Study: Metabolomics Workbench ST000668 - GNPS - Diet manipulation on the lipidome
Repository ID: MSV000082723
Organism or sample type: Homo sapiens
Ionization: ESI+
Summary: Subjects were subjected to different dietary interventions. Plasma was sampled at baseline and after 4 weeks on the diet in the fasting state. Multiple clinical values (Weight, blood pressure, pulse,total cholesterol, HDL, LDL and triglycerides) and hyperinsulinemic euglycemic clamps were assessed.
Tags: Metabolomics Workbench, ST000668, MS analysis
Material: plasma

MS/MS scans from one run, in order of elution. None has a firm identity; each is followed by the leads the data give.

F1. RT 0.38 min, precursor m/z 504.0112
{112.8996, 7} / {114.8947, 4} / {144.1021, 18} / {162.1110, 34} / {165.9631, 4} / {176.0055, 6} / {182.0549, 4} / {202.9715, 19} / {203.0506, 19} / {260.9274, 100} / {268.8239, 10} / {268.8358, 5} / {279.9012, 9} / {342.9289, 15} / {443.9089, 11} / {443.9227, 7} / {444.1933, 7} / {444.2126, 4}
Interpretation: Likely inorganic or metal-containing ion.

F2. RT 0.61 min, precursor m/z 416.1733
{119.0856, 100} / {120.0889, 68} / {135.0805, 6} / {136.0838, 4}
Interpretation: Fragments with one fitting formula: 135.0805 C9H11O+, 119.0856 C9H11+.

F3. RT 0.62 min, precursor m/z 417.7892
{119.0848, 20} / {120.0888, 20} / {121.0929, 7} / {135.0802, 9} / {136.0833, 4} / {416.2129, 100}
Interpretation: Fragments with one fitting formula: 135.0802 C9H11O+, 119.0848 C9H11+.

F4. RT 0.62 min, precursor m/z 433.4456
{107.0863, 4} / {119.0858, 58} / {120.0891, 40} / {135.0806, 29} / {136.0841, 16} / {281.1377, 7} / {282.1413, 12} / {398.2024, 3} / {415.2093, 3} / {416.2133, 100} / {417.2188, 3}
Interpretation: Fragments with one fitting formula: 135.0806 C9H11O+, 119.0858 C9H11+.

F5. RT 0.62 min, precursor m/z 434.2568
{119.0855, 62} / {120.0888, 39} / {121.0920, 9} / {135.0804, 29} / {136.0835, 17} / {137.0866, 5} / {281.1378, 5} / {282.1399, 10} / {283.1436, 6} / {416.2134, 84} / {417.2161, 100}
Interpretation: Fragments with one fitting formula: 135.0804 C9H11O+, 119.0855 C9H11+.

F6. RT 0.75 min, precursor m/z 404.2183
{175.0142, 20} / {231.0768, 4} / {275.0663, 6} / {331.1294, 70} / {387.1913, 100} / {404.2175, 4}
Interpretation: Likely metal adduct ion.

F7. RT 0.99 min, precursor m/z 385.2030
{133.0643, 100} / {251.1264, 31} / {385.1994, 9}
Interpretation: Ranked ion formulas (unconfirmed): C16H33O10+, score 0.21; C20H33O5S+, score 0.10.

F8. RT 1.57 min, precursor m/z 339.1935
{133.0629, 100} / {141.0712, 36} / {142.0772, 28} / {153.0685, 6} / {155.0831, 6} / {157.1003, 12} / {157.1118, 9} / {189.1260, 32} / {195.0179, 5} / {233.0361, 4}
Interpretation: Composition C22H27O3+; not identified further. A better scan would help confirm this.
